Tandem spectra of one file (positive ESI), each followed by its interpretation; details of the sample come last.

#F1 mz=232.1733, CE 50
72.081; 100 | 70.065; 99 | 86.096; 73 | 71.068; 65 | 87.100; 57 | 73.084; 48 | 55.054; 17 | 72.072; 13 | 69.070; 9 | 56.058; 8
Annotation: Tentatively ValylIsoleucine, CCC(C)C(NC(=O)C(N)C(C)C)C(=O)O or a related isomer (C11H22N2O3, [M+H]+). What was isolated is the M+1 isotope of that ion. (p = 0.51). RT 4.2 min.

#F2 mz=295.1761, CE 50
136.076; 100 C8H10NO+ | 95.060; 55 C5H7N2+ | 91.054; 40 C7H7+ | 110.071; 34 C5H8N3+ | 112.112; 34 C7H14N+ | 138.102; 27 C7H12N3+ | 136.087; 22 C7H10N3+ | 119.049; 22 C8H7O+ | 69.070; 15 C5H9+ | 86.096; 13 C5H12N+ | 182.093; 7 C8H12N3O2+ | 156.077; 7 C6H10N3O2+ | 56.050; 6 C3H6N+ | 83.060; 5 C4H7N2+ | 249.171; 4 | 68.049; 4 | 70.065; 4 | 164.082; 4 | 234.124; 3 | 121.065; 3 | 109.076; 3 | 93.045; 3 | 81.045; 2 | 295.175; 2 C14H23N4O3+ (precursor) | 109.064; 2
Annotation: Ion formula probably C14H23N4O3+. (p = 0.64) The spectrum may be mixed. RT 4.2 min.

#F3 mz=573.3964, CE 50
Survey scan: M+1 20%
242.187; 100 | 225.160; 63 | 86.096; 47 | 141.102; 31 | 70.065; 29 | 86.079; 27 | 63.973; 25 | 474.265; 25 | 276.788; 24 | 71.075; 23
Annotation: Fragments with one fitting formula: 141.102 C7H13N2O+, 86.096 C5H12N+, 70.065 C4H8N+. Possible markers: 86.096 (leucine or isoleucine immonium), 70.065 (proline immonium). Ranked ion formulas (unconfirmed): C27H53N6O7+ (59% of fragment height). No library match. RT 4.2 min.

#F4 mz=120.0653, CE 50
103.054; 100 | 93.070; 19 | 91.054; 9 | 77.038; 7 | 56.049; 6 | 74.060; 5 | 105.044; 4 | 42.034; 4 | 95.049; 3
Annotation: The ion is C4H10NO3+. The spectrum may be mixed. RT 4.2 min.

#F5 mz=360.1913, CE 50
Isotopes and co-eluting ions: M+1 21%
70.065; 100 C4H8N+ | 263.139; 11 C14H19N2O3+ (loss of C5H7NO) | 120.081; 8 C8H10N+ | 217.133; 8 C13H17N2O+ | 116.071; 6 C5H10NO2+ | 98.060; 3 | 86.097; 2
Annotation: [M+H]+ of C19H25N3O4; probably Pro-Pro-Phe, O=C(O)C(Cc1ccccc1)NC(=O)C1CCCN1C(=O)C1CCCN1 or a near isomer. (p = 0.73). RT 4.2 min.
Chance of each structure for C19H25N3O4 [M+H]+: Pro-Pro-Phe, O=C(O)C(Cc1ccccc1)NC(=O)C1CCCN1C(=O)C1CCCN1 73%; other 27%

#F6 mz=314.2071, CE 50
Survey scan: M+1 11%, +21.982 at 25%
70.065; 100 C4H8N+ | 169.133; 20 C9H17N2O+ | 72.081; 16 C4H10N+ | 86.097; 3 | 96.081; 2
Annotation: Tentatively Pro-Val-Val, CC(C)C(NC(=O)C(NC(=O)C1CCCN1)C(C)C)C(=O)O or a related isomer (C15H27N3O4, [M+H]+). (p = 0.67). RT 4.2 min.
Chance of each structure for C15H27N3O4 [M+H]+: Pro-Val-Val, CC(C)C(NC(=O)C(NC(=O)C1CCCN1)C(C)C)C(=O)O 67%; other 33%

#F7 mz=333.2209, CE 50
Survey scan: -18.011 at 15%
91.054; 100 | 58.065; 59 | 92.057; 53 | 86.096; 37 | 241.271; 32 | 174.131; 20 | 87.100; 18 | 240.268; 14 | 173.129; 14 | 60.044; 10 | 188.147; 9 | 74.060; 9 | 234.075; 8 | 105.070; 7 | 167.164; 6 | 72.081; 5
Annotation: Ion C15H30N3O5+, likely [M+H]+ of C15H29N3O5; structure open. Class: Carboxylic acids and derivatives. What was isolated is the M+1 isotope of that ion. (p = 0.93). RT 4.2 min.

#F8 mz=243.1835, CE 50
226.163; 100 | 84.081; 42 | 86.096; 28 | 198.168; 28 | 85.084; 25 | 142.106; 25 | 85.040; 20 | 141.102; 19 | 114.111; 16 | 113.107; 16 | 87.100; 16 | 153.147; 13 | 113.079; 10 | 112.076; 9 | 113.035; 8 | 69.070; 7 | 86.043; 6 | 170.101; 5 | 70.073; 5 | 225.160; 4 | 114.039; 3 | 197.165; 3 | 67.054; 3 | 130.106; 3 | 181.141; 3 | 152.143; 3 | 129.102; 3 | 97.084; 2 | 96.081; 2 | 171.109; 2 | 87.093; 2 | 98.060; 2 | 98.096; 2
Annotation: Fragments with one fitting formula: 113.107 C6H13N2+, 113.035 C4H5N2O2+, 86.096 C5H12N+, 84.081 C5H10N+, 69.070 C5H9+. Possible markers: 86.096 (leucine or isoleucine immonium), 84.081 (lysine or pipecolate immonium). Formula: undetermined. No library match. The spectrum may be mixed. RT 4.2 min.

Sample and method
Species: Escherichia coli
Acquired on: Thermo Orbitrap Exploris 240
Dose: 4x MIC
Strain: clinical isolate
Time: 4 h
Material: culture supernatant
Study: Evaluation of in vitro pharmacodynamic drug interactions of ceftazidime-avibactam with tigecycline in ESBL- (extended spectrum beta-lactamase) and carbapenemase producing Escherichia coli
